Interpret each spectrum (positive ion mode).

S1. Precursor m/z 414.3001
414.2999 ... 100.0 precursor
339.2679 ... 42.4 C24H35O+ (C2H5NO2 lost)
228.9979 ... 26.6
321.2574 ... 19.7 C24H33+ (C2H7NO3 lost)
76.0394 ... 17.8 C2H6NO2+
158.0811 ... 16.6 C7H12NO3+
201.1637 ... 13.6 C15H21+
80.9478 ... 13.5
161.1323 ... 13.1 C12H17+
175.1479 ... 12.4 C13H19+
What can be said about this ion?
Ion formula probably C26H40NO3+. Likely class: Steroids and steroid derivatives. Energy setting: 20.
Candidates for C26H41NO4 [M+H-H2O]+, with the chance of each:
  CC(CCC(=O)NCC(=O)O)C1CCC2C3CC=C4CC(O)CCC4(C)C3CCC12C, p=0.20
  none of these, p=0.80

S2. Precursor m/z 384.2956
103.0756 ... 100.0 C5H11O2+
178.2251 ... 12.7
343.1314 ... 12.6
90.9768 ... 8.0
319.8546 ... 6.3
232.9281 ... 6.1
337.8970 ... 6.1
82.9450 ... 5.9
237.1711 ... 5.0
163.1330 ... 4.9 C8H19O3+
Which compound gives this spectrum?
Ion C18H42NO7+, likely [M+NH4]+ of C18H38O7; structure open. This scan alone may not settle the call. Energy setting: 20.
Candidates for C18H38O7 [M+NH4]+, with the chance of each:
  CCCCOCCOCCOCOCOCCOCCOCCCC (in silico), p=0.19
  none of these, p=0.81

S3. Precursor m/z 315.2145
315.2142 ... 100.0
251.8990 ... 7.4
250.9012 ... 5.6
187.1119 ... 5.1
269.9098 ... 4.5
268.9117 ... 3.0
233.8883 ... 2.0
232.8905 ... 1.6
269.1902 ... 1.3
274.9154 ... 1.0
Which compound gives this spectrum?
Composition C15H32NaO5+; not identified further. This ion alone may not settle the call. Energy setting: 20.

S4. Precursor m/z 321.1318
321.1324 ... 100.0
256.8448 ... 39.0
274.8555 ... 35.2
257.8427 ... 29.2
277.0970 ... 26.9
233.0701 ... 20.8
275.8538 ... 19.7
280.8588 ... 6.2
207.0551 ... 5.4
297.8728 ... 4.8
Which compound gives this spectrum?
Ion formula probably C12H26KO7+. This ion alone may not settle the call. Some main peaks are unassigned, so the spectrum may be mixed. Energy setting: 25.

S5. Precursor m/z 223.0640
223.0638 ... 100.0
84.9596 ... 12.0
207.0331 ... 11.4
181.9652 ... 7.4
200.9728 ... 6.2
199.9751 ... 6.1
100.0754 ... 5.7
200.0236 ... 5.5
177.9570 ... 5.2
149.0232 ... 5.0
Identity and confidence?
No confident formula. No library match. Energy setting: 20.

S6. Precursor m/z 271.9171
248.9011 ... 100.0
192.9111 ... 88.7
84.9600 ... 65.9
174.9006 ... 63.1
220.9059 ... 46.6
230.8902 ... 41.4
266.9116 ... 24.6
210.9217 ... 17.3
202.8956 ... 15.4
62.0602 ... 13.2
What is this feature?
Reads as inorganic or metal-containing ion. Energy setting: 25.

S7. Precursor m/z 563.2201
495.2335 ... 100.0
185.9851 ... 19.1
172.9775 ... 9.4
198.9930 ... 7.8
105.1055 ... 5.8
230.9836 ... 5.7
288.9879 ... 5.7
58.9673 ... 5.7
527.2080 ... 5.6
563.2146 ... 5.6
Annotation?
No confident formula. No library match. Energy setting: 20.

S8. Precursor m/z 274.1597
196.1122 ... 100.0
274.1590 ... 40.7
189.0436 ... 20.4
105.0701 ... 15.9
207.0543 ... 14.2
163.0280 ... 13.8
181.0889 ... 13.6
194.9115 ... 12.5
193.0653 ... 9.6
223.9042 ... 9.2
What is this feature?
Losses from the precursor: C6H6 to 196.1122. Candidate ion formulas, none certain: C20H20N+, score 0.21. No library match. Energy setting: 25.

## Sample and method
Organism listed for the study: Homo sapiens
Dataset: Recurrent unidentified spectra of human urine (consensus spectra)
